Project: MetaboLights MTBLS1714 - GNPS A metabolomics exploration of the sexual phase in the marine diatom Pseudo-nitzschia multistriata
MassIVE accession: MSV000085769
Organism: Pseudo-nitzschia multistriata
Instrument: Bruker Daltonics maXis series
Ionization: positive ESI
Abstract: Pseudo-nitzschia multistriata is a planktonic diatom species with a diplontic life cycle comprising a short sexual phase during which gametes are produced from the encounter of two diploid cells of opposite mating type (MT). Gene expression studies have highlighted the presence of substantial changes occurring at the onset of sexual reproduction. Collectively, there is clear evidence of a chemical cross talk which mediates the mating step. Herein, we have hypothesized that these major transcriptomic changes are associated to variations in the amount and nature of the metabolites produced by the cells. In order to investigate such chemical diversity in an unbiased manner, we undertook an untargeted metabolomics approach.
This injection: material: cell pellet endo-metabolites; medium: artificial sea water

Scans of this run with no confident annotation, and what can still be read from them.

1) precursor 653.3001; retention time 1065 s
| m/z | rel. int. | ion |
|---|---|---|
| 83.0491 | 27 | C5H7O+ |
| 129.0695 | 6 | C10H9+ |
| 147.1166 | 6 | C11H15+ |
| 175.0159 | 13 | C6H8O4P+ |
| 181.0260 | 28 | C5H10O5P+ |
| 187.0158 | 14 | C7H8O4P+ |
| 313.1195 | 6 | C15H22O5P+ |
| 347.1964 | 6 |  |
| 348.1996 | 6 |  |
| 369.1825 | 31 | C19H30O5P+ |
| 597.2372 | 33 | C29H43O9P2+ |
| 598.2395 | 9 |  |
| 639.3198 | 11 |  |
| 653.2996 | 100 | precursor |
Result: Best ion formula, uncertain: C33H51O9P2+. Confidence 0.54.

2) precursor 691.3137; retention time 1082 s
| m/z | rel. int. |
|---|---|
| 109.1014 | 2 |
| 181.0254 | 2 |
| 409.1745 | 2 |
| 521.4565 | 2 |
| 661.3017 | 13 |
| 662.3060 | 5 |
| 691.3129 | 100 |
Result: Mass differences fit CH2O to 661.3017. Small ions: 109.1014 C8H13+.

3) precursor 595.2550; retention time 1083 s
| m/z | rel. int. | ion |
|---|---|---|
| 391.1908 | 5 |  |
| 393.2079 | 5 |  |
| 405.1701 | 9 |  |
| 407.2224 | 7 |  |
| 419.1862 | 11 |  |
| 420.1931 | 8 | C24H26N3O4+ |
| 421.2026 | 8 |  |
| 433.1649 | 6 |  |
| 433.2015 | 9 |  |
| 434.2097 | 7 |  |
| 435.2170 | 8 |  |
| 447.1817 | 9 |  |
| 535.2344 | 6 | C32H31N4O4+ |
| 595.2551 | 100 | precursor |
Result: Best ion formula, uncertain: C34H35N4O6+. Confidence 0.51.
Ranked candidates for C34H34N4O6 [M+H]+: COC(=O)CCC1=C(C)c2cc3[nH]c(cc4nc(cc5[nH]c(cc1n2)c(CCC(=O)OC)c5C)C(C=O)=C4C)c(C=O)c3C 19%; not listed 81%

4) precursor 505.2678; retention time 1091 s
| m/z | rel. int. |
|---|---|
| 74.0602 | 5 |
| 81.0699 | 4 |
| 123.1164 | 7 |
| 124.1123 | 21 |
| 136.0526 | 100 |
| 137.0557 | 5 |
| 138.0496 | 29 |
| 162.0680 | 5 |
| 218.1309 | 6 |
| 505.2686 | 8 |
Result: Small ions: 124.1123 C8H14N+, 123.1164 C9H15+, 74.0602 C3H8NO+.

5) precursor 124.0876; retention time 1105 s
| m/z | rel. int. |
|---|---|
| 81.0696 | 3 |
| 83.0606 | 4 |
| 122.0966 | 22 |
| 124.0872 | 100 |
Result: Ion C6H10N3+, likely [M+H]+ of C6H9N3; structure open.

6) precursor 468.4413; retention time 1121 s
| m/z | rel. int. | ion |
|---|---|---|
| 62.0600 | 2 |  |
| 81.0696 | 3 | C6H9+ |
| 84.0808 | 6 | C5H10N+ |
| 85.0649 | 8 | C5H9O+ |
| 102.0914 | 11 | C5H12NO+ |
| 123.1170 | 2 |  |
| 311.2947 | 19 | C20H39O2+ |
| 312.2979 | 4 |  |
| 328.3211 | 15 | C20H42NO2+ |
| 329.3242 | 4 |  |
| 368.3524 | 62 | C23H46NO2+ |
| 369.3558 | 15 |  |
| 412.3790 | 3 | C25H50NO3+ |
| 468.4410 | 100 | precursor |
Result: [M+H]+ of C29H57NO3; a weak lead is CCCCCCCCCCCCCCCCCC(=O)OCCN1C(C)(C)CC(O)CC1(C)C or something close to it. Confidence 0.69.
Ranked candidates for C29H57NO3 [M+H]+: CCCCCCCCCCCCCCCCCC(=O)OCCN1C(C)(C)CC(O)CC1(C)C 69%; not listed 31%

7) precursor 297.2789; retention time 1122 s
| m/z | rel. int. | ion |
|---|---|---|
| 69.0699 | 81 | C5H9+ |
| 81.0699 | 72 | C6H9+ |
| 83.0856 | 80 | C6H11+ |
| 95.0856 | 74 | C7H11+ |
| 97.0651 | 46 | C6H9O+ |
| 97.1014 | 79 | C7H13+ |
| 107.0858 | 45 | C8H11+ |
| 109.1014 | 45 | C8H13+ |
| 111.1171 | 45 | C8H15+ |
| 121.1013 | 76 | C9H13+ |
| 135.1172 | 94 | C10H15+ |
| 149.1331 | 66 | C11H17+ |
| 247.2426 | 100 | C18H31+ |
| 265.2536 | 45 | C18H33O+ |
Result: A weak lead: FA 18:1 methyl ester, C19H36O2, [M+H]+. Confidence 0.64.

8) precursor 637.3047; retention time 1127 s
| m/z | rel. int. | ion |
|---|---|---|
| 83.0490 | 18 | C5H7O+ |
| 91.0542 | 4 | C7H7+ |
| 147.1168 | 15 | C11H15+ |
| 163.0153 | 4 | C5H8O4P+ |
| 175.0153 | 7 | C6H8O4P+ |
| 227.0468 | 4 |  |
| 337.0240 | 9 | C11H15O8P2+ |
| 393.0869 | 9 | C15H23O8P2+ |
| 525.1799 | 23 | C25H35O8P2+ |
| 526.1833 | 6 |  |
| 581.2424 | 100 | C29H43O8P2+ |
| 582.2457 | 33 |  |
| 583.2485 | 6 |  |
| 637.3047 | 41 | precursor |
Result: Best ion formula, uncertain: C33H51O8P2+. Confidence 0.70.
Ranked candidates for C33H50O8P2 [M+H]+: CC(C)(C)c1ccc(OP2(=O)OCC3(CO2)COP(=O)(Oc2ccc(C(C)(C)C)cc2C(C)(C)C)OC3)c(C(C)(C)C)c1 48%; not listed 52%

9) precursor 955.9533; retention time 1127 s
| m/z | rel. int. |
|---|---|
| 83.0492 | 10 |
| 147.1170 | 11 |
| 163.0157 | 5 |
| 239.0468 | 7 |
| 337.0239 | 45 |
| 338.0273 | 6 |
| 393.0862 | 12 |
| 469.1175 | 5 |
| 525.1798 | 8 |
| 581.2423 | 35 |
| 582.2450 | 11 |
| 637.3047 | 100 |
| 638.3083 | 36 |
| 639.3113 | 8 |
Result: Small ions: 147.1170 C11H15+, 83.0492 C5H7O+.

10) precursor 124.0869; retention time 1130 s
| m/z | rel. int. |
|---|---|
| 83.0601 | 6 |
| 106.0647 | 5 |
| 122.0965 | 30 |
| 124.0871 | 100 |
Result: Best ion formula, uncertain: C6H10N3+. A better scan would help confirm this.

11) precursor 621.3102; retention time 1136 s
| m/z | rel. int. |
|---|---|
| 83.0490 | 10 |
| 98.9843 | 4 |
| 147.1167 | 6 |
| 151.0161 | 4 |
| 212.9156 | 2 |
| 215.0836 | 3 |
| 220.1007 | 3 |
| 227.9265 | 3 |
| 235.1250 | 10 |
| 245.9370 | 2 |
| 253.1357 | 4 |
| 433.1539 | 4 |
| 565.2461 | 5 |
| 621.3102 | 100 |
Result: Mass differences fit C4H8 to 565.2461. Small ions: 147.1167 C11H15+.

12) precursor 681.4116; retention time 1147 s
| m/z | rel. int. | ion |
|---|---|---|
| 109.1014 | 1 | C8H13+ |
| 449.2816 | 1 | C31H38NaO+ |
| 467.2932 | 1 |  |
| 509.3018 | 1 | C33H42NaO3+ |
| 527.3135 | 7 | C33H44NaO4+ |
| 528.3163 | 3 |  |
| 589.3510 | 2 |  |
| 603.3802 | 4 | C40H52NaO3+ |
| 604.3838 | 2 |  |
| 621.3907 | 2 | C40H54NaO4+ |
| 622.3955 | 1 |  |
| 663.4016 | 2 | C42H56NaO5+ |
| 664.4046 | 1 |  |
| 681.4127 | 100 | precursor |
Result: Likely Fucoxanthin, CC(=O)OC1CC(C)(C)C(=C=CC(C)=CC=CC(C)=CC=CC=C(C)C=CC=C(C)C(=O)CC23OC2(C)CC(O)CC3(C)C)C(C)(O)C1 (C42H58O6, [M+Na]+). Class: Prenol lipids. Confidence 0.81.
Ranked candidates for C42H58O6 [M+Na]+: Fucoxanthin, CC(=O)OC1CC(C)(C)C(=C=CC(C)=CC=CC(C)=CC=CC=C(C)C=CC=C(C)C(=O)CC23OC2(C)CC(O)CC3(C)C)C(C)(O)C1 81%; CC(=O)OC1CC(C)(C)C2(C=CC(C)=CC=CC(C)=CC=CC=C(C)C=CC=C(C)C(=O)CC34OC3(C)CC(O)CC4(C)C)OC2(C)C1 3%; not listed 16%

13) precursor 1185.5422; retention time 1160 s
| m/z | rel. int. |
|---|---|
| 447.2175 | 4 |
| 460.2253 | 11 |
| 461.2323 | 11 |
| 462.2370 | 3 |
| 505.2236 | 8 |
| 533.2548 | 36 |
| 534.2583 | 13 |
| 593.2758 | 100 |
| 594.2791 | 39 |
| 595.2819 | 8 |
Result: Best ion formula, uncertain: C70H73N8O10+. Some main peaks are unassigned, so the spectrum may be mixed.

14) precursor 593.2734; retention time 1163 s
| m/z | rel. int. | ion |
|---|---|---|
| 403.1915 | 8 |  |
| 417.1709 | 6 |  |
| 417.2072 | 9 |  |
| 418.2135 | 6 | C25H28N3O3+ |
| 419.2226 | 11 |  |
| 431.1865 | 19 |  |
| 432.1923 | 11 | C25H26N3O4+ |
| 433.2383 | 9 |  |
| 445.2022 | 22 |  |
| 446.2082 | 15 | C26H28N3O4+ |
| 447.2163 | 10 | C28H31O5+ |
| 460.2248 | 7 | C27H30N3O4+ |
| 461.2323 | 6 |  |
| 593.2768 | 100 | precursor |
Result: Ion C35H37N4O5+, likely [M+H]+ of C35H36N4O5; structure open. Class: Tetrapyrroles and derivatives. Confidence 0.82.

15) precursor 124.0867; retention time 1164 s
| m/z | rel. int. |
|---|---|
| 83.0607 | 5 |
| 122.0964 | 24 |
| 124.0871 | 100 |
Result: Best ion formula, uncertain: C6H10N3+.

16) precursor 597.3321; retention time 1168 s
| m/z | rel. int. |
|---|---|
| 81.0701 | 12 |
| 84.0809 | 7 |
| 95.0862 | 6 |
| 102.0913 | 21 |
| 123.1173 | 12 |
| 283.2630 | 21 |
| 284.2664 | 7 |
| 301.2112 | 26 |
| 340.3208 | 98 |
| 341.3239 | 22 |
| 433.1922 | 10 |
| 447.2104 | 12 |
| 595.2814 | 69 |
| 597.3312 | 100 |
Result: Small ions: 123.1173 C9H15+, 102.0913 C5H12NO+, 95.0862 C7H11+, 84.0809 C5H10N+, 81.0701 C6H9+.

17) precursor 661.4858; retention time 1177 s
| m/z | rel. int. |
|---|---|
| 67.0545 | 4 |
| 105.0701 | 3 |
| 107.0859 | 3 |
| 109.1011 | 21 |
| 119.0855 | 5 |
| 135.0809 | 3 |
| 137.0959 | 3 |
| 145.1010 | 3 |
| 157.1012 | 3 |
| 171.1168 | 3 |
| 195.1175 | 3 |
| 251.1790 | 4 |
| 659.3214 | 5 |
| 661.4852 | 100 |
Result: Tentative formulas, best first: C43H65O5+, score 0.10. Small ions: 171.1168 C13H15+, 157.1012 C12H13+, 145.1010 C11H13+, 135.0809 C9H11O+, 119.0855 C9H11+, 109.1011 C8H13+, 107.0859 C8H11+, 105.0701 C8H9+, 67.0545 C5H7+.

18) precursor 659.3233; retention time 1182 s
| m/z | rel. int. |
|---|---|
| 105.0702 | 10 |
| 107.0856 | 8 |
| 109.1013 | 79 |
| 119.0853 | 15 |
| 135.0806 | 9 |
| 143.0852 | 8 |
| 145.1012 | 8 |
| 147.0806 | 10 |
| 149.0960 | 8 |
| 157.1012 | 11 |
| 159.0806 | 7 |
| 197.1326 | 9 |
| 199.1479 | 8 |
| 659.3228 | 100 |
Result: Tentative formulas, best first: C39H47O9+, score 0.23; C27H51N2O16+, score 0.18. Small ions: 157.1012 C12H13+, 145.1012 C11H13+, 143.0852 C11H11+, 135.0806 C9H11O+, 119.0853 C9H11+, 109.1013 C8H13+, 107.0856 C8H11+, 105.0702 C8H9+.

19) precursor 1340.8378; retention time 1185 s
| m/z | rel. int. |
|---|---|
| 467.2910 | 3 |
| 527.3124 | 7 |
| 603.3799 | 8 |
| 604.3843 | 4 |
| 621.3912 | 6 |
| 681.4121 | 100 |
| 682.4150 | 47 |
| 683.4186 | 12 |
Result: Best ion formula, uncertain: C84H116NaO12+. The selected precursor is its M+1 isotope peak.

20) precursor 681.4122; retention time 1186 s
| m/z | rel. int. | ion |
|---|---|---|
| 109.1010 | 1 | C8H13+ |
| 449.2800 | 1 |  |
| 509.3019 | 1 | C33H42NaO3+ |
| 527.3127 | 7 | C33H44NaO4+ |
| 528.3174 | 3 |  |
| 529.3212 | 1 |  |
| 589.3493 | 2 | C35H50NaO6+ |
| 603.3792 | 3 | C40H52NaO3+ |
| 604.3829 | 1 |  |
| 621.3900 | 2 | C40H54NaO4+ |
| 622.3937 | 1 |  |
| 663.3996 | 2 |  |
| 664.4022 | 1 |  |
| 681.4115 | 100 | precursor |
Result: Likely Fucoxanthin, CC(=O)OC1CC(C)(C)C(=C=CC(C)=CC=CC(C)=CC=CC=C(C)C=CC=C(C)C(=O)CC23OC2(C)CC(O)CC3(C)C)C(C)(O)C1 (C42H58O6, [M+Na]+). Class: Prenol lipids. Confidence 0.81.
Ranked candidates for C42H58O6 [M+Na]+: Fucoxanthin, CC(=O)OC1CC(C)(C)C(=C=CC(C)=CC=CC(C)=CC=CC=C(C)C=CC=C(C)C(=O)CC23OC2(C)CC(O)CC3(C)C)C(C)(O)C1 81%; CC(=O)OC1CC(C)(C)C2(C=CC(C)=CC=CC(C)=CC=CC=C(C)C=CC=C(C)C(=O)CC34OC3(C)CC(O)CC4(C)C)OC2(C)C1 3%; not listed 16%

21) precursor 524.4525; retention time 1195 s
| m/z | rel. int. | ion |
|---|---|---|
| 71.0854 | 16 | C5H11+ |
| 85.1013 | 14 | C6H13+ |
| 89.0596 | 100 |  |
| 133.0859 | 92 |  |
| 169.1945 | 14 | C12H25+ |
| 177.1122 | 52 |  |
| 213.2209 | 20 | C14H29O+ |
| 221.1387 | 12 |  |
| 257.2469 | 33 | C16H33O2+ |
| 283.1744 | 58 | C12H27O7+ |
| 301.2737 | 17 |  |
| 451.3620 | 93 | C24H51O7+ |
| 452.3655 | 20 |  |
| 524.4518 | 18 | precursor |
Result: Ion C28H62NO7+, likely [M+NH4]+ of C28H58O7; structure open. Class: Organooxygen compounds. Confidence 0.96.
Ranked candidates for C28H58O7 [M+NH4]+: CCCCCCCCCCCCOCCOCCOCCOCCOCCOCCOC(C)(C)C (in silico) 12%; not listed 88%

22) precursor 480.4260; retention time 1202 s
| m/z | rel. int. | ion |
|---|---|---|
| 71.0856 | 17 | C5H11+ |
| 85.1010 | 18 | C6H13+ |
| 89.0597 | 100 |  |
| 113.1328 | 9 | C8H17+ |
| 133.0861 | 100 |  |
| 151.0970 | 11 | C6H15O4+ |
| 169.1947 | 14 | C12H25+ |
| 177.1123 | 37 |  |
| 213.2210 | 15 | C14H29O+ |
| 239.1490 | 85 | C10H23O6+ |
| 240.1517 | 8 |  |
| 257.2477 | 25 | C16H33O2+ |
| 407.3366 | 89 | C22H47O6+ |
| 408.3398 | 31 |  |
Result: [M+NH4]+ of C26H54O6; a weak lead is CCCCCCCCCCCCOCCOCCOCCOCCOCCOCCCC or something close to it. Confidence 0.51.

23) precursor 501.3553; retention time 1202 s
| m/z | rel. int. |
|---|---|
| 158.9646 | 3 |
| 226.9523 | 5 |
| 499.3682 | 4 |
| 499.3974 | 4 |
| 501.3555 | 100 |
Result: The ion is C26H54KO6+. This ion alone may not settle the call.

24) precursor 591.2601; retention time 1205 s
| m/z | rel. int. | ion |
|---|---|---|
| 401.1766 | 4 |  |
| 413.1757 | 4 |  |
| 414.1836 | 4 |  |
| 415.1920 | 10 |  |
| 416.1982 | 4 |  |
| 427.1914 | 4 |  |
| 428.1984 | 4 | C26H26N3O3+ |
| 429.2083 | 11 | C29H25N4+ |
| 430.2127 | 6 | C26H28N3O3+ |
| 431.2217 | 5 |  |
| 443.2224 | 5 |  |
| 461.1972 | 5 | C29H25N4O2+ |
| 531.2381 | 4 | C33H31N4O3+ |
| 591.2599 | 100 | precursor |
Result: Best ion formula, uncertain: C35H35N4O5+. Class: Tetrapyrroles and derivatives. Confidence 0.69.
Ranked candidates for C35H34N4O5 [M+H]+: C=CC1=C(C)c2cc3[nH]c(cc4nc(cc5[nH]c(cc1n2)c(C)c5C(=O)CC(=O)OC)C(CCC(=O)O)=C4C)c(C)c3C=C 22%; C=Cc1c(C)c2cc3nc(c4c5nc(cc6[nH]c(cc1[nH]2)c(C)c6CC)C(C)=C5C(=O)OC(=O)C4)C1(CC1CC(=O)O)C3C 3%; not listed 75%

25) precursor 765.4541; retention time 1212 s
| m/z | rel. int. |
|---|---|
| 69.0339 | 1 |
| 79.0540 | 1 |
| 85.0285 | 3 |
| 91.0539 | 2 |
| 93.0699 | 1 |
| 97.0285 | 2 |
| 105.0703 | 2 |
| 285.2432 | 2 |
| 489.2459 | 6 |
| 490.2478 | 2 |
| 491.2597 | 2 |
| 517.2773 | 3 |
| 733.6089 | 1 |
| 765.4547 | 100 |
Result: Small ions: 105.0703 C8H9+, 97.0285 C5H5O2+, 93.0699 C7H9+, 91.0539 C7H7+, 85.0285 C4H5O2+, 79.0540 C6H7+, 69.0339 C4H5O+.

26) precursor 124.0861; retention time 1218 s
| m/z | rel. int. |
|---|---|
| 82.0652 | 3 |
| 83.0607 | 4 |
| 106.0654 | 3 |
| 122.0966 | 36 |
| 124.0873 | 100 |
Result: Ion C6H10N3+, likely [M+H]+ of C6H9N3; structure open.

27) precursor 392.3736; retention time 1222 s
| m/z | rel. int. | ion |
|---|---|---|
| 71.0856 | 14 | C5H11+ |
| 85.1012 | 8 | C6H13+ |
| 89.0600 | 78 |  |
| 90.0638 | 6 |  |
| 99.1170 | 6 | C7H15+ |
| 107.0708 | 7 | C4H11O3+ |
| 113.1324 | 3 |  |
| 133.0861 | 49 |  |
| 151.0970 | 100 | C6H15O4+ |
| 152.1007 | 8 |  |
| 169.1949 | 4 |  |
| 257.2481 | 5 |  |
| 319.2858 | 39 | C18H39O4+ |
| 320.2875 | 7 |  |
Result: [M+NH4]+ of C22H46O4; a weak lead is 1-[2-[2-(2-hexoxyethoxy)ethoxy]ethoxy]decane, CCCCCCCCCCOCCOCCOCCOCCCCCC or something close to it. Class: Organooxygen compounds. Confidence 0.51.

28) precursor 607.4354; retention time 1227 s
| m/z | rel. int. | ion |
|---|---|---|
| 67.0541 | 22 | C5H7+ |
| 79.0542 | 28 | C6H7+ |
| 81.0698 | 25 | C6H9+ |
| 91.0543 | 51 | C7H7+ |
| 93.0700 | 32 | C7H9+ |
| 105.0699 | 35 | C8H9+ |
| 119.0854 | 19 | C9H11+ |
| 131.0854 | 22 | C10H11+ |
| 133.1014 | 22 | C10H13+ |
| 145.1013 | 20 | C11H13+ |
| 267.2105 | 26 | C20H27+ |
| 285.2215 | 30 | C20H29O+ |
| 305.2108 | 100 | C19H29O3+ |
| 607.4354 | 59 | precursor |
Result: Best ion formula, uncertain: C39H59O5+.

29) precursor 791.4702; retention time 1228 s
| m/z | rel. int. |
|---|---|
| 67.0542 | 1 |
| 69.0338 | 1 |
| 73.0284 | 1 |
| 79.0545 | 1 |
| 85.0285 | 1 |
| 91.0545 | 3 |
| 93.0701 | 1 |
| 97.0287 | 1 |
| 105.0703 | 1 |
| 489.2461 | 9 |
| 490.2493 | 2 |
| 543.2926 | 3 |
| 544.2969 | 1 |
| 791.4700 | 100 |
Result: Small ions: 105.0703 C8H9+, 97.0287 C5H5O2+, 93.0701 C7H9+, 91.0545 C7H7+, 85.0285 C4H5O2+, 79.0545 C6H7+, 73.0284 C3H5O2+, 69.0338 C4H5O+, 67.0542 C5H7+.
